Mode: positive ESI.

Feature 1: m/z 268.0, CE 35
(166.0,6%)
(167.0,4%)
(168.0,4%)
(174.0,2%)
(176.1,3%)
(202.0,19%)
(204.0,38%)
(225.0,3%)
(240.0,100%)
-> Reads as inorganic or metal-containing ion. Confidence 0.80. RT = 55.6 min

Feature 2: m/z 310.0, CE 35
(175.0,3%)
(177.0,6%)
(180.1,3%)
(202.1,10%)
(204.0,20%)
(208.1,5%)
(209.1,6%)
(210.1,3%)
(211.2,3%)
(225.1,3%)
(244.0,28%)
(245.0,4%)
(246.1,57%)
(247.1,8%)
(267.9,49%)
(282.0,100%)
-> Reads as inorganic or metal-containing ion. This scan alone may not settle the call. Confidence 0.78. RT = 55.6 min

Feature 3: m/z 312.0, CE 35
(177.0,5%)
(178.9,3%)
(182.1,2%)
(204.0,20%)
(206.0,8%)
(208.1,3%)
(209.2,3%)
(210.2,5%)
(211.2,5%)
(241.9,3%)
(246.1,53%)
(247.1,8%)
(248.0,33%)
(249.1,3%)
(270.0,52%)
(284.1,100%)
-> Reads as inorganic or metal-containing ion. This scan alone may not settle the call. Confidence 0.78. RT = 55.6 min

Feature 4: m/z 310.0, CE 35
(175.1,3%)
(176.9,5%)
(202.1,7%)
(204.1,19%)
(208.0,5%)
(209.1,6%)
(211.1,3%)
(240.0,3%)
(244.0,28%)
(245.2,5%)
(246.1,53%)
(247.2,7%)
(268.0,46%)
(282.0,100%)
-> Reads as inorganic or metal-containing ion. This scan alone may not settle the call. Confidence 0.78. RT = 55.6 min

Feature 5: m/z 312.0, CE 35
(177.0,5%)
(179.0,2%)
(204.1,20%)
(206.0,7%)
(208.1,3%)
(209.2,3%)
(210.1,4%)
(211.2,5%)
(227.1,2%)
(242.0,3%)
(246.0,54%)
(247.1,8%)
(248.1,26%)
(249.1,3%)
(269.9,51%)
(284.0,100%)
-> Reads as inorganic or metal-containing ion. This scan alone may not settle the call. Confidence 0.78. RT = 55.6 min

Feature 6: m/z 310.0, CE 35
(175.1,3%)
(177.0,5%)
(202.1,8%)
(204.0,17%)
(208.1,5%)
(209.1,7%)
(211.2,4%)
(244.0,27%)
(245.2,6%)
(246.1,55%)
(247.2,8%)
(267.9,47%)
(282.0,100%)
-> Reads as inorganic or metal-containing ion. This scan alone may not settle the call. Confidence 0.78. RT = 55.6 min

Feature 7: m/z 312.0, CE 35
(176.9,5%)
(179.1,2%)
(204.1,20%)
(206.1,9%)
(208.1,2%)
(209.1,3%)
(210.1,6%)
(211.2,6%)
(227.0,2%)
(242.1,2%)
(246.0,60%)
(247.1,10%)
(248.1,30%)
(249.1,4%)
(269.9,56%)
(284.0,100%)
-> Reads as inorganic or metal-containing ion. This scan alone may not settle the call. Confidence 0.78. RT = 55.7 min

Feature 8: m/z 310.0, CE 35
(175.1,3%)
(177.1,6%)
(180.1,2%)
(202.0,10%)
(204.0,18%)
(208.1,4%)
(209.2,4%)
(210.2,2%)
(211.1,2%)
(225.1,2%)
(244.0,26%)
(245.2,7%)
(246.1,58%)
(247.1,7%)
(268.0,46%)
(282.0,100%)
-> Reads as inorganic or metal-containing ion. This scan alone may not settle the call. Confidence 0.78. RT = 55.7 min

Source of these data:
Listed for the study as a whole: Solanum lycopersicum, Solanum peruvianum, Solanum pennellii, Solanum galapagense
Instrument: LTQ-FT (Thermo Fisher Scientific)
Run details: cultivar: LA1777; organism: Solanum habrochaites; tissue: fruit
Data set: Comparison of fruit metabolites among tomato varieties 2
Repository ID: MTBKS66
